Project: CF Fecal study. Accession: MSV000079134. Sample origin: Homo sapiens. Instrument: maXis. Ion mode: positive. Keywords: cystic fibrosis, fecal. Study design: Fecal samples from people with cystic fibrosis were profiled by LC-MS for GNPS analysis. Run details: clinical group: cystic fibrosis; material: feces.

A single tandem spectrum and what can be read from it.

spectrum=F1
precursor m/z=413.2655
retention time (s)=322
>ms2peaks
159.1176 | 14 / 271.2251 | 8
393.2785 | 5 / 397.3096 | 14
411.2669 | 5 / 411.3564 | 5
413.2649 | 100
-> Ion formula probably C24H38NaO4+. This scan alone may not settle the call.
